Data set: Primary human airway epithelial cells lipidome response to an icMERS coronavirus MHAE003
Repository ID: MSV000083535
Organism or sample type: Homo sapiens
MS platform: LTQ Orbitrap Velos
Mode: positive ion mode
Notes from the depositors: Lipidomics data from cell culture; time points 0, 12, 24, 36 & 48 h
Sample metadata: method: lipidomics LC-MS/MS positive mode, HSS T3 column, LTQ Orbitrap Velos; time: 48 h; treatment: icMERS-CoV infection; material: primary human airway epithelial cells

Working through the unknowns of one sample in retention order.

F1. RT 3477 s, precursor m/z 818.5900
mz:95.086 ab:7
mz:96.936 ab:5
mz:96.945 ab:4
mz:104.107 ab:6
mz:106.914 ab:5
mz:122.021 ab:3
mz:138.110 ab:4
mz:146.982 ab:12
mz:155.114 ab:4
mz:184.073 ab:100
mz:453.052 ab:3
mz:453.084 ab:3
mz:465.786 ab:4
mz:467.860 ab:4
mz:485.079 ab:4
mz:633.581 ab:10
C44H85NO10P+; most likely C44H84NO10P as [M+H]+. No structure assigned. Class: Glycerophospholipids. Estimated probability 0.77.
Peak formulas, by exact mass: 95.086 C7H11+ | 104.107 C5H14NO+ | 184.073 C5H15NO4P+ | 633.581 C41H77O4+

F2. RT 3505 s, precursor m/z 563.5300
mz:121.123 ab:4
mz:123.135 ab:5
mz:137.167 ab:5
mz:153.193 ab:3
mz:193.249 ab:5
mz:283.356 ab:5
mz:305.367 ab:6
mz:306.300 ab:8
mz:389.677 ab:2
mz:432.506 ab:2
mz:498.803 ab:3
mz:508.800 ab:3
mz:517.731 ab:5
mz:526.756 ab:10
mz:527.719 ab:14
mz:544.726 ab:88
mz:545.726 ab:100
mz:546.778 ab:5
Reads as inorganic or metal-containing ion. Estimated probability 0.65.

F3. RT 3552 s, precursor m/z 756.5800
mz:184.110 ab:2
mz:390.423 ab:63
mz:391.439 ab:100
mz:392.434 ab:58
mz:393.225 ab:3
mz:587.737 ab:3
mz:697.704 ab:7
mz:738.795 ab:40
Tentative composition C43H81NO7P+. What was isolated is the M+2 isotope of that ion.

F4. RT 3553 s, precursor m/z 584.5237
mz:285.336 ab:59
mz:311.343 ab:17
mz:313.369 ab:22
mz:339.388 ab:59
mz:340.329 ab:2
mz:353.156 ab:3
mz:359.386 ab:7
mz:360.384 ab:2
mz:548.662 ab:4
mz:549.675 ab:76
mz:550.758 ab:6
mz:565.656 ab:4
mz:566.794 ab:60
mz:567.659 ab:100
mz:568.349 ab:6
Ion formula C35H70NO5+; adduct and structure open. A better scan would help confirm this. Much of the strong signal is not assigned to this ion.

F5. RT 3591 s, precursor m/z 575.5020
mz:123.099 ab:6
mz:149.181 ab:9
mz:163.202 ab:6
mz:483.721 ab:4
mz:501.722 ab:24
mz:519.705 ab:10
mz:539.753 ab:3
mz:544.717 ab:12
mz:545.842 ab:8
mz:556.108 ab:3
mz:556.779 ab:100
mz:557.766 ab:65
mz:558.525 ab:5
Reads as inorganic or metal-containing ion. Estimated probability 0.65.

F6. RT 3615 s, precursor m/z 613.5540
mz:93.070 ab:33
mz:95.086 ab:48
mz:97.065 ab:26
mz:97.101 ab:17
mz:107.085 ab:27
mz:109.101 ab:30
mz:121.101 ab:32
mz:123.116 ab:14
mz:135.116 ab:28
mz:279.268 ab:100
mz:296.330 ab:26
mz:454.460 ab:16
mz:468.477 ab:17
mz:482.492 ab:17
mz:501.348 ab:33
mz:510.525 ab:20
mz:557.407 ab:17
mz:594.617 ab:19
Fragments with one fitting formula: 135.116 C10H15+, 123.116 C9H15+, 121.101 C9H13+, 109.101 C8H13+, 107.085 C8H11+, 97.101 C7H13+, 97.065 C6H9O+, 95.086 C7H11+, 93.070 C7H9+.

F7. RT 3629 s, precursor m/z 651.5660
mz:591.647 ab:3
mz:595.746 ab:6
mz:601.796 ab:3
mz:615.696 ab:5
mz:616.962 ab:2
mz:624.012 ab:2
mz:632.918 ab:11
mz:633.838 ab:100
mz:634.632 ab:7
Reads as inorganic or metal-containing ion. Estimated probability 0.65.

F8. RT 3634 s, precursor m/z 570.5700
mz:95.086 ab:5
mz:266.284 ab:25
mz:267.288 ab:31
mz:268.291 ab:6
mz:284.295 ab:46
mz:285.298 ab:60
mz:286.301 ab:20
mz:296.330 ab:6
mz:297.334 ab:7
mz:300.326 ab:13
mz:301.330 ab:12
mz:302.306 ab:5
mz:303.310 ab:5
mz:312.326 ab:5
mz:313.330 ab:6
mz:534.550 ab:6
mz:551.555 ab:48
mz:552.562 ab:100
Losses from the precursor: H2O to 552.562. Fragments with one fitting formula: 95.086 C7H11+.
